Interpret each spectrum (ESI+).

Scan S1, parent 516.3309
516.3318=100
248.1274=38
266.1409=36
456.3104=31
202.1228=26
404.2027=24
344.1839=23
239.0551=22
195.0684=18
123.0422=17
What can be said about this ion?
C28H47NNaO6+; most likely C28H47NO6 as [M+Na]+. No structure assigned. A better scan would help confirm this. Confidence 0.86. RT = 6.3 min.
Assigned peaks: m/z 202.1228 C13H16NO+ | m/z 266.1409 C14H20NO4+ | m/z 344.1839 C18H27NNaO4+ | m/z 404.2027 C20H31NNaO6+ | m/z 456.3104 C26H43NNaO4+ (C2H4O2 lost) | m/z 516.3318 C28H47NNaO6+ precursor

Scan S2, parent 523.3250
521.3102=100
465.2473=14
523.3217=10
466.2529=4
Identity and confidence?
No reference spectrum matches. Ranked ion formulas (unconfirmed): C27H48NaO8+ 0.16. RT = 6.3 min

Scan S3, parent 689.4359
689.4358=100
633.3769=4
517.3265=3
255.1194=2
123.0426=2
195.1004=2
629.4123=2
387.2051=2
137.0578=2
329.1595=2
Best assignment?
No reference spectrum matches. No confident formula. Mass differences fit C4H8 to 633.3769, C2H4O2 to 629.4123. RT = 6.3 min

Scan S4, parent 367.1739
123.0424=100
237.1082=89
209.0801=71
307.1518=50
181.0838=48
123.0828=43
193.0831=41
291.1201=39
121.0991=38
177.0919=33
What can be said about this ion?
The ion is C19H27O7+. Much of the strong signal is not assigned to this ion. RT = 6.4 min

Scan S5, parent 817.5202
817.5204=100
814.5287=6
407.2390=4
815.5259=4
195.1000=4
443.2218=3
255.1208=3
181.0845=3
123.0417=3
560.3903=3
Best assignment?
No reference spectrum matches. No confident formula. RT = 6.7 min

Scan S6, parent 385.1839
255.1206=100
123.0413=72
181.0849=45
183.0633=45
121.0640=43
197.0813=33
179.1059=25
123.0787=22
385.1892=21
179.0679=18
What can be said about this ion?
Ion formula probably C17H30NaO8+. Confidence 0.60. RT = 6.7 min.
Assigned peaks: m/z 121.0640 C8H9O+ | m/z 123.0787 C6H12NaO+ | m/z 179.0679 C8H12NaO3+ | m/z 183.0633 C7H12NaO4+ | m/z 197.0813 C10H13O4+ | m/z 255.1206 C11H20NaO5+

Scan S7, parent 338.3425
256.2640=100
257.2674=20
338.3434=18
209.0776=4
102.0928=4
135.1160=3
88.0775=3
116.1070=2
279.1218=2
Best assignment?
Likely N-cyclohexylhexadecanamide, CCCCCCCCCCCCCCCC(=O)NC1CCCCC1 or a close isomer (C22H43NO, [M+H]+). Class: Fatty Acyls. Confidence 0.74. RT = 6.7 min.
Assigned peaks: m/z 256.2640 C16H34NO+ (C6H10 lost) | m/z 338.3434 C22H44NO+ precursor
Structure candidates for C22H43NO [M+H]+, most likely first: N-cyclohexylhexadecanamide, CCCCCCCCCCCCCCCC(=O)NC1CCCCC1, p=0.74 | not listed, p=0.26

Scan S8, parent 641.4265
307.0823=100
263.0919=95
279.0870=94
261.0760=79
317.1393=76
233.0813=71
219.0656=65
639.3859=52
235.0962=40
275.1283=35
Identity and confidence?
Ion formula probably C35H61O10+. Another ion of the same compound would help confirm this. Confidence 0.54. RT = 6.8 min.
Assigned peaks: m/z 219.0656 C12H11O4+ | m/z 233.0813 C13H13O4+ | m/z 235.0962 C13H15O4+ | m/z 261.0760 C14H13O5+ | m/z 263.0919 C14H15O5+ | m/z 275.1283 C16H19O4+ | m/z 279.0870 C14H15O6+ | m/z 307.0823 C15H15O7+ | m/z 317.1393 C18H21O5+

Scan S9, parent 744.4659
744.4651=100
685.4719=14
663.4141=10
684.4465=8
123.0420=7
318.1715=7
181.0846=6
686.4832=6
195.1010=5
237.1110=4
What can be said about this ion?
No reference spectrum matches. Ranked ion formulas (unconfirmed): C40H67NNaO10+ 0.12. Mass differences fit C2H4O2 to 684.4465. RT = 6.8 min

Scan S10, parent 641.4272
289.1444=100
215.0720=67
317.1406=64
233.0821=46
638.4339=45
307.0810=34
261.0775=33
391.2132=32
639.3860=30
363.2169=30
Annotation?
C35H61O10+; most likely C35H60O10 as [M+H]+. No structure assigned. Another ion of the same compound would help confirm this. Confidence 0.70. RT = 6.8 min.
Assigned peaks: m/z 215.0720 C13H11O3+ | m/z 233.0821 C13H13O4+ | m/z 261.0775 C14H13O5+ | m/z 289.1444 C17H21O4+ | m/z 307.0810 C15H15O7+ | m/z 317.1406 C18H21O5+ | m/z 363.2169 C21H31O5+

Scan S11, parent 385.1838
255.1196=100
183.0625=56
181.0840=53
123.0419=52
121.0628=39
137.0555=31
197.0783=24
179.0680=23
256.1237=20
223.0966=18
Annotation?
Ion formula probably C17H30NaO8+. Confidence 0.60. RT = 6.9 min.
Assigned peaks: m/z 121.0628 C6H10NaO+ | m/z 179.0680 C8H12NaO3+ | m/z 181.0840 C8H14NaO3+ | m/z 183.0625 C7H12NaO4+ | m/z 197.0783 C8H14NaO4+ | m/z 255.1196 C11H20NaO5+

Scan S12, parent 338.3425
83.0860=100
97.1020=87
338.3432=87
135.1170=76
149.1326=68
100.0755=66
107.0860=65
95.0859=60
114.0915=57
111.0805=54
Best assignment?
Tentatively the lipid FA 22:1 amide (C22H43NO, [M+H]+). Confidence 0.98. RT = 6.9 min.
Assigned peaks: m/z 83.0860 C6H11+ | m/z 95.0859 C7H11+ | m/z 97.1020 C7H13+ | m/z 100.0755 C5H10NO+ | m/z 107.0860 C8H11+ | m/z 111.0805 C7H11O+ | m/z 114.0915 C6H12NO+ | m/z 135.1170 C10H15+ | m/z 149.1326 C11H17+ | m/z 338.3432 C22H44NO+ precursor

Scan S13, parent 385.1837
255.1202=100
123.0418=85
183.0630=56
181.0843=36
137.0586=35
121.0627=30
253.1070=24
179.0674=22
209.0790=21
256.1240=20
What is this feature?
Ion formula probably C17H30NaO8+. Confidence 0.60. RT = 6.9 min.
Assigned peaks: m/z 121.0627 C6H10NaO+ | m/z 179.0674 C8H12NaO3+ | m/z 181.0843 C8H14NaO3+ | m/z 183.0630 C7H12NaO4+ | m/z 253.1070 C11H18NaO5+ | m/z 255.1202 C11H20NaO5+

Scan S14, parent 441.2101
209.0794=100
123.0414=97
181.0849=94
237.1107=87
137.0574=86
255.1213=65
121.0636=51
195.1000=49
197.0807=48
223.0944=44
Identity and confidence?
C20H34NaO9+; most likely C20H34O9 as [M+Na]+. No structure assigned. A better scan would help confirm this. Confidence 0.71. RT = 6.9 min.
Assigned peaks: m/z 121.0636 C6H10NaO+ | m/z 195.1000 C9H16NaO3+ | m/z 197.0807 C10H13O4+ | m/z 223.0944 C10H16NaO4+

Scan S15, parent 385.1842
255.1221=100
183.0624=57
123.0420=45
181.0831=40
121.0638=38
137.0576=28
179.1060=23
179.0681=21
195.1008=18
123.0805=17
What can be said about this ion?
Ion formula probably C17H30NaO8+. Confidence 0.60. RT = 6.9 min.
Assigned peaks: m/z 123.0805 C8H11O+ | m/z 179.0681 C8H12NaO3+ | m/z 181.0831 C8H14NaO3+ | m/z 183.0624 C7H12NaO4+

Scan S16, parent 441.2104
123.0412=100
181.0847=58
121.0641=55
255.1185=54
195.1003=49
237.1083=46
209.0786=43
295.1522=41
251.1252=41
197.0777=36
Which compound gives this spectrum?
C20H34NaO9+; most likely C20H34O9 as [M+Na]+. No structure assigned. A better scan would help confirm this. Confidence 0.79. RT = 6.9 min.
Assigned peaks: m/z 121.0641 C8H9O+ | m/z 181.0847 C8H14NaO3+ | m/z 195.1003 C9H16NaO3+ | m/z 197.0777 C8H14NaO4+ | m/z 251.1252 C12H20NaO4+ | m/z 295.1522 C14H24NaO5+

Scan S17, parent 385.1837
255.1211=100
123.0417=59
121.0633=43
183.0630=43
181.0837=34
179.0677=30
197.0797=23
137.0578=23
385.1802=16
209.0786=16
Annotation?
Ion formula probably C17H30NaO8+. Confidence 0.60. RT = 7.0 min.
Assigned peaks: m/z 121.0633 C6H10NaO+ | m/z 179.0677 C8H12NaO3+ | m/z 181.0837 C8H14NaO3+ | m/z 183.0630 C7H12NaO4+ | m/z 255.1211 C11H20NaO5+ | m/z 385.1802 C17H30NaO8+ precursor

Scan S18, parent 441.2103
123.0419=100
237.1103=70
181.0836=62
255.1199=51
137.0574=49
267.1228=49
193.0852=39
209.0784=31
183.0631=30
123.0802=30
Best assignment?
C20H34NaO9+; most likely C20H34O9 as [M+Na]+. No structure assigned. A better scan would help confirm this. Confidence 0.80. RT = 7.0 min.
Assigned peaks: m/z 123.0802 C8H11O+ | m/z 181.0836 C8H14NaO3+ | m/z 183.0631 C7H12NaO4+ | m/z 255.1199 C11H20NaO5+

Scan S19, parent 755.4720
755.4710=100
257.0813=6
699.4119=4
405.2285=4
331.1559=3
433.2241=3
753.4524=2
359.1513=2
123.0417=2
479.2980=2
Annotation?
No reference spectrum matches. Ranked ion formulas (unconfirmed): C42H68NaO10+ 0.12. Mass differences fit C4H8 to 699.4119. RT = 7.1 min

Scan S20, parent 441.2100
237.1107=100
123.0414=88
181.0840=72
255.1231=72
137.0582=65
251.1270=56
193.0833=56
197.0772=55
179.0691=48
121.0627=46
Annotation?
C20H34NaO9+; most likely C20H34O9 as [M+Na]+. No structure assigned. A better scan would help confirm this. Confidence 0.80. RT = 7.1 min.
Assigned peaks: m/z 121.0627 C6H10NaO+ | m/z 179.0691 C8H12NaO3+ | m/z 181.0840 C8H14NaO3+ | m/z 193.0833 C9H14NaO3+

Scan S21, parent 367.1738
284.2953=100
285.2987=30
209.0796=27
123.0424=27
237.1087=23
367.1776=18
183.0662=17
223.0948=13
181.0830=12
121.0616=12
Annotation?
Ion formula probably C19H27O7+. A better scan would help confirm this. Much of the strong signal is not assigned to this ion. RT = 7.2 min

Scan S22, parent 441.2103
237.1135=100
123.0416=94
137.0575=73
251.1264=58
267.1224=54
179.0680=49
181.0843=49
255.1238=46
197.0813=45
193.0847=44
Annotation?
C20H34NaO9+; most likely C20H34O9 as [M+Na]+. No structure assigned. A better scan would help confirm this. Confidence 0.81. RT = 7.2 min.
Assigned peaks: m/z 179.0680 C8H12NaO3+ | m/z 181.0843 C8H14NaO3+ | m/z 193.0847 C9H14NaO3+ | m/z 197.0813 C10H13O4+ | m/z 255.1238 C13H19O5+

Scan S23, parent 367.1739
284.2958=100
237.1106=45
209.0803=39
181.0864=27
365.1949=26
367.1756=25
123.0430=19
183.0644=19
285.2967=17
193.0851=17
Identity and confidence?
Ion formula probably C19H27O7+. A better scan would help confirm this. RT = 7.2 min

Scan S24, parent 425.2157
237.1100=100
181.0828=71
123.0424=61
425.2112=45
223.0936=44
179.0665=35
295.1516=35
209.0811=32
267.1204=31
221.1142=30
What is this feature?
C20H34NaO8+; most likely C20H34O8 as [M+Na]+. No structure assigned. Confidence 0.89. RT = 7.2 min.
Assigned peaks: m/z 181.0828 C8H14NaO3+ | m/z 221.1142 C11H18NaO3+ | m/z 223.0936 C10H16NaO4+ | m/z 267.1204 C12H20NaO5+ | m/z 295.1516 C14H24NaO5+ | m/z 425.2112 C20H34NaO8+ precursor

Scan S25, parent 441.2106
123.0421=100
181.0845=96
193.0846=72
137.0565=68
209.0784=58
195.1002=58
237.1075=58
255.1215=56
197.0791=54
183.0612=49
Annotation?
C20H34NaO9+; most likely C20H34O9 as [M+Na]+. No structure assigned. A better scan would help confirm this. Confidence 0.81. RT = 7.2 min.
Assigned peaks: m/z 181.0845 C8H14NaO3+ | m/z 193.0846 C9H14NaO3+ | m/z 195.1002 C9H16NaO3+ | m/z 197.0791 C8H14NaO4+

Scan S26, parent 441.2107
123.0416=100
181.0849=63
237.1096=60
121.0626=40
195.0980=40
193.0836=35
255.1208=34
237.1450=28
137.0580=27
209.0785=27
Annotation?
C20H34NaO9+; most likely C20H34O9 as [M+Na]+. No structure assigned. A better scan would help confirm this. Confidence 0.81. RT = 7.3 min.
Assigned peaks: m/z 121.0626 C6H10NaO+ | m/z 193.0836 C9H14NaO3+ | m/z 195.0980 C9H16NaO3+ | m/z 237.1450 C12H22NaO3+ | m/z 255.1208 C11H20NaO5+

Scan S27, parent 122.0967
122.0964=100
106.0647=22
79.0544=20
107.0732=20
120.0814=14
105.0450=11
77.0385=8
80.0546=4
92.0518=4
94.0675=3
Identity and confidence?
C8H12N+; most likely C8H11N as [M+H]+. No structure assigned. Confidence 0.89. RT = 7.3 min.
Assigned peaks: m/z 77.0385 C6H5+ (C2H7N lost) | m/z 79.0544 C6H7+ (C2H5N lost) | m/z 106.0647 C7H8N+ (CH4 lost) | m/z 122.0964 C8H12N+ precursor
Structure candidates for C8H11N [M+H]+, most likely first: 2,4,6-Trimethylpyridine, Cc1cc(C)nc(C)c1, p=0.21 | 3,5-Xylidine, Cc1cc(C)cc(N)c1, p=0.04 | 2,3-Xylidine, Cc1cccc(N)c1C, p=0.03 | 2,4-Dimethylaniline, Cc1ccc(N)c(C)c1, p=0.03 | not listed, p=0.69

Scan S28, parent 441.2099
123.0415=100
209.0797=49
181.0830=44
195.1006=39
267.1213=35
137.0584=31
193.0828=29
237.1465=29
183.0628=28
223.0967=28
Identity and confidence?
Ion formula probably C20H34NaO9+. A better scan would help confirm this. Confidence 0.67. RT = 7.4 min.
Assigned peaks: m/z 181.0830 C8H14NaO3+ | m/z 183.0628 C7H12NaO4+ | m/z 193.0828 C9H14NaO3+ | m/z 223.0967 C12H15O4+ | m/z 237.1465 C12H22NaO3+

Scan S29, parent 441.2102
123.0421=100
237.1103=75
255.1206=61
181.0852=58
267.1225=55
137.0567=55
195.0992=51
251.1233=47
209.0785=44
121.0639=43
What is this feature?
C20H34NaO9+; most likely C20H34O9 as [M+Na]+. No structure assigned. A better scan would help confirm this. Confidence 0.77. RT = 7.4 min.
Assigned peaks: m/z 195.0992 C9H16NaO3+ | m/z 255.1206 C11H20NaO5+

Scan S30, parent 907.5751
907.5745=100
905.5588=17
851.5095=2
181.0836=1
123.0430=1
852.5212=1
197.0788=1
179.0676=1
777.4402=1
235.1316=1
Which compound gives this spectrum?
Ion formula probably C48H84NaO14+. A better scan would help confirm this. RT = 7.4 min

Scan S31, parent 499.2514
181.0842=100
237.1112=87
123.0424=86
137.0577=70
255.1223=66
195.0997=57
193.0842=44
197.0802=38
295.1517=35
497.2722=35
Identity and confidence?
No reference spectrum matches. Ranked ion formulas (unconfirmed): C23H40NaO10+ 0.12. RT = 7.4 min

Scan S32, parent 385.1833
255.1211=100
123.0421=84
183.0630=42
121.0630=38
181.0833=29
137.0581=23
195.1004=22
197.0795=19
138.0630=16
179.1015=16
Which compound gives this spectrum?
Ion formula probably C17H30NaO8+. Confidence 0.60. RT = 7.5 min.
Assigned peaks: m/z 121.0630 C6H10NaO+ | m/z 181.0833 C8H14NaO3+ | m/z 183.0630 C7H12NaO4+ | m/z 195.1004 C9H16NaO3+ | m/z 197.0795 C8H14NaO4+ | m/z 255.1211 C11H20NaO5+

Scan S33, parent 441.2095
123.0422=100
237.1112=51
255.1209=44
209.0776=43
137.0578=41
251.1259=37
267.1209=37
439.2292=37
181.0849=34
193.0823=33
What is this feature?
C20H34NaO9+; most likely C20H34O9 as [M+Na]+. No structure assigned. A better scan would help confirm this. Confidence 0.80. RT = 7.5 min.
Assigned peaks: m/z 251.1259 C12H20NaO4+ | m/z 255.1209 C11H20NaO5+ | m/z 267.1209 C12H20NaO5+

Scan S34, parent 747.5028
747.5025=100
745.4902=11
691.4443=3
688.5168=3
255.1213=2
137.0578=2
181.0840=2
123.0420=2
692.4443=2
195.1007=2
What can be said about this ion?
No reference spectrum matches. Ranked ion formulas (unconfirmed): C41H72NaO10+ 0.15. Mass differences fit C4H8 to 691.4443. RT = 7.5 min

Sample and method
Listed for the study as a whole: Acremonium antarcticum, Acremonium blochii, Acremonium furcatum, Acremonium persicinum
Instrument: impact HD
Study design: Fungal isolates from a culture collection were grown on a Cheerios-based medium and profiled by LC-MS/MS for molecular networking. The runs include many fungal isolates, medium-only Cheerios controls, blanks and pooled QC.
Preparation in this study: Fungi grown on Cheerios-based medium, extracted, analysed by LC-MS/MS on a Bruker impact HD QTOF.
Medium: Cheerios-based medium
Method: LC-MS/MS, Bruker impact HD
Dataset: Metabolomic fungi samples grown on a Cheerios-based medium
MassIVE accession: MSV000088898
